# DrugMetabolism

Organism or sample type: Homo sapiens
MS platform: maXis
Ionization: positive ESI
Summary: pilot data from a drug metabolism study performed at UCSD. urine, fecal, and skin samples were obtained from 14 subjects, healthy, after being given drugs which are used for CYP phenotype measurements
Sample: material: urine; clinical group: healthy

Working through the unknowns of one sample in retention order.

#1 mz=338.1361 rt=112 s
99.017|10 C3H3N2O2+
120.076|88 C3H10N3O2+
127.046|18
128.050|10 C9H6N+
137.998|16
163.040|16 C9H7O3+
166.085|100 C9H12NO2+
167.176|13
168.048|11 C4H10NO6+
173.057|37 C6H9N2O4+
174.065|10 C9H8N3O+
177.102|20 C10H13N2O+
183.043|11 C12H7O2+
223.108|16 C11H15N2O3+
257.096|11
274.109|13
279.046|10
279.077|11
281.093|12
309.103|11
321.129|14
322.063|11
Best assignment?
Best ion formula, uncertain: C15H20N3O6+. Confidence 0.58.
Possible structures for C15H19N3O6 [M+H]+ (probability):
- Asp-Gly-Phe, NC(CC(=O)O)C(=O)NCC(=O)NC(Cc1ccccc1)C(=O)O, p=32%
- something else, p=68%

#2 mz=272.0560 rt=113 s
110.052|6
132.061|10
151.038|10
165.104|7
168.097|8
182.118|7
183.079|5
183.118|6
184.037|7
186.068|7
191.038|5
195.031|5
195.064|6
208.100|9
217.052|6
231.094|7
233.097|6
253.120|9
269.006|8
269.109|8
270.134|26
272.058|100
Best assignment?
Composition C9H15NNaO5S+; not identified further. This ion alone may not settle the call.

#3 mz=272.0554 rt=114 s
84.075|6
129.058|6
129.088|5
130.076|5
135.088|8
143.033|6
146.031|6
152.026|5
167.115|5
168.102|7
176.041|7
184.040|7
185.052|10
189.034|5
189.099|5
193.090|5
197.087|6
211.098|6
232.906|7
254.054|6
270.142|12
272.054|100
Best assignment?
Composition C9H15NNaO5S+; not identified further. This ion alone may not settle the call.

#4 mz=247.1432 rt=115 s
144.079|5 C10H10N+
146.056|19
188.069|100 C11H10NO2+
189.072|18
247.142|26 C14H19N2O2+ (precursor)
Which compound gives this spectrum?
Composition C14H19N2O2+; not identified further. Class: Carboxylic acids and derivatives. This scan alone may not settle the call. Confidence 0.98.

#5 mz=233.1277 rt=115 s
81.051|5
85.022|7
102.050|83
146.059|21 C9H8NO+
155.068|11
155.094|9
163.081|5
164.075|7
169.086|6
181.074|11 C12H9N2+
187.107|6
188.044|7
188.069|100 C11H10NO2+
189.071|11
190.139|9
199.095|10
204.066|4
214.144|8
216.133|8
218.058|7
231.157|8
233.129|57 C13H17N2O2+ (precursor)
Annotation?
Ion C13H17N2O2+, likely [M+H]+ of C13H16N2O2; structure open. Class: Indoles and derivatives. This scan alone may not settle the call. Confidence 0.93.
Possible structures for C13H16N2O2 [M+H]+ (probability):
- 2-(dimethylamino)-3-(1H-indol-3-yl)propanoic acid, CN(C)C(Cc1c[nH]c2ccccc12)C(=O)O, p=12%
- something else, p=88%

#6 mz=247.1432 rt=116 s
146.056|12
188.069|100 C11H10NO2+
189.071|12
247.143|22 C14H19N2O2+ (precursor)
What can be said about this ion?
Best ion formula, uncertain: C14H19N2O2+. This scan alone may not settle the call. Confidence 0.88.

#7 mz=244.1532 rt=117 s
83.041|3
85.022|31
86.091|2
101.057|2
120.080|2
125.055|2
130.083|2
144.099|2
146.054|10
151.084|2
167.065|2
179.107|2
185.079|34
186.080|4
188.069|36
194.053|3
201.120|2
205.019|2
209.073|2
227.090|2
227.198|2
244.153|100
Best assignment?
Composition C12H22NO4+; not identified further.

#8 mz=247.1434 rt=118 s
146.057|22
188.069|100 C11H10NO2+
189.072|12
247.143|20 C14H19N2O2+ (precursor)
Identity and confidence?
Best ion formula, uncertain: C14H19N2O2+. This scan alone may not settle the call. Confidence 0.88.

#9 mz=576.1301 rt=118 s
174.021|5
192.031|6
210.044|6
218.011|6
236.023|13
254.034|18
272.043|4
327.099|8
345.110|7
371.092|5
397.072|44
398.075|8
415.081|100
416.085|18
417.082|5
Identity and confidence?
Formula candidates: C30H26NO9S+, score 0.08.

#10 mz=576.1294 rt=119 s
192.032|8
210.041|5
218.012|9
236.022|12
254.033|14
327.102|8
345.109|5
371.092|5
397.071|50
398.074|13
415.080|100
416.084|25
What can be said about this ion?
Formula candidates: C30H26NO9S+, score 0.09.

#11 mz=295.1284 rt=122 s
84.038|9
105.029|11 C2H5N2O3+
120.077|100
130.045|33
144.005|12
149.058|11 C9H9O2+
162.019|8
166.084|81 C9H12NO2+
167.085|23
194.006|8
207.020|8
218.005|9
232.095|25 C13H14NO3+
241.111|8
250.110|13
254.033|20
255.084|8
259.127|9
277.112|15
277.138|8
278.095|15
293.080|9
What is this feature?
Tentatively Glutamylphenylalanine, NC(CCC(=O)NC(Cc1ccccc1)C(=O)O)C(=O)O (C14H18N2O5, [M+H]+). Class: Carboxylic acids and derivatives. Confidence 0.56.
Possible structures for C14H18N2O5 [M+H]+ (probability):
- Glutamylphenylalanine, NC(CCC(=O)NC(Cc1ccccc1)C(=O)O)C(=O)O, p=56%
- something else, p=44%

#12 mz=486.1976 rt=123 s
149.057|12
180.086|16 C6H14NO5+
186.057|5
192.964|5
215.081|4
246.170|7 C12H24NO4+
251.089|11 C13H15O5+
259.057|5 C14H11O5+
307.167|9 C21H23O2+
308.147|10 C16H22NO5+
308.946|5
310.129|6 C15H20NO6+
310.166|100 C16H24NO5+
311.161|18 C20H23O3+
312.142|5 C15H22NO6+
313.067|4
328.090|5
356.122|7
470.742|6
484.180|5
486.195|70 C22H32NO11+ (precursor)
What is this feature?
Best ion formula, uncertain: C22H32NO11+. This scan alone may not settle the call. Confidence 0.80.

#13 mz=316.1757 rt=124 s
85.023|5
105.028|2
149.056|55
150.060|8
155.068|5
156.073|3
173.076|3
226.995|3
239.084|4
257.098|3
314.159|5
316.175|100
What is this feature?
Best ion formula, uncertain: C15H26NO6+.

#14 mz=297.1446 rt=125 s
84.077|10
102.052|8
130.079|8
151.036|22
166.086|11 C9H12NO2+
172.095|9 C8H14NO3+
182.059|9 C12H8NO+
191.114|19
192.100|100 C11H14NO2+
193.104|46
211.051|10
219.109|9
237.120|39 C12H17N2O3+
238.121|11
251.138|13 C13H19N2O3+
254.146|11
254.173|9
263.082|12
279.135|17 C14H19N2O4+
294.996|9
295.166|17
297.146|54 C14H21N2O5+ (precursor)
Which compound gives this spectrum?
Best ion formula, uncertain: C14H21N2O5+. Confidence 0.56.

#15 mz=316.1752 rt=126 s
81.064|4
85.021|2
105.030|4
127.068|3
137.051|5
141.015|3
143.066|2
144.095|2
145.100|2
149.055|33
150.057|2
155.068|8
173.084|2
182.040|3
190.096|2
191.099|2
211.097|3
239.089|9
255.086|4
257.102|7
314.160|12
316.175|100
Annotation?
Best ion formula, uncertain: C15H26NO6+. This scan alone may not settle the call.

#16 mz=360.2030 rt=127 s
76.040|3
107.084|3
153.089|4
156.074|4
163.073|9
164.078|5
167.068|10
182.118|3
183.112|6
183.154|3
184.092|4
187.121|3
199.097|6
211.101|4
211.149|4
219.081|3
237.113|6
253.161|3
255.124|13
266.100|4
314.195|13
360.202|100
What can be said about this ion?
Precursor loses CH2O2 to 314.195. Low-mass fragments fit 76.040 C2H6NO2+.

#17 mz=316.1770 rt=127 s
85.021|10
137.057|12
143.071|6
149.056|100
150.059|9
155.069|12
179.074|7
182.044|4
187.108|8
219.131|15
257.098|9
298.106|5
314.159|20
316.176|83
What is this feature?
Best ion formula, uncertain: C15H26NO6+. This scan alone may not settle the call. Some main peaks are unassigned, so the spectrum may be mixed.

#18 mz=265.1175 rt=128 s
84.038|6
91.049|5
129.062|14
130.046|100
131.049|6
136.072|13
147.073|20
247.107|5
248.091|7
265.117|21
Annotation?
Composition C13H17N2O4+; not identified further. Some main peaks are unassigned, so the spectrum may be mixed.

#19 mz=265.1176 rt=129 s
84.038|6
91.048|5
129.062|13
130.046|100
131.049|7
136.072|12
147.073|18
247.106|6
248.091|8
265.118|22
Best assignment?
Composition C13H17N2O4+; not identified further. Some main peaks are unassigned, so the spectrum may be mixed.

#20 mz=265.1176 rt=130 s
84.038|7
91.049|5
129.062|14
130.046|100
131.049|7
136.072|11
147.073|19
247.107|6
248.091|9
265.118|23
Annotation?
Composition C13H17N2O4+; not identified further. Some main peaks are unassigned, so the spectrum may be mixed.

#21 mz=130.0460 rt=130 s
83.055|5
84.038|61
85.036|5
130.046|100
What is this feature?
Best ion formula, uncertain: C6H6F2N+. Confidence 0.81.

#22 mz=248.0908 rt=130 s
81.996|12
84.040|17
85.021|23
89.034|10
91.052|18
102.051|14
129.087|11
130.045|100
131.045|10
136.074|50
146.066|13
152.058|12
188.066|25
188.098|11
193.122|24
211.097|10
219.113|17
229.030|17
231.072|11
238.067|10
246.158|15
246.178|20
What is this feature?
Best ion formula, uncertain: C11H15NNaO4+. This ion alone may not settle the call.
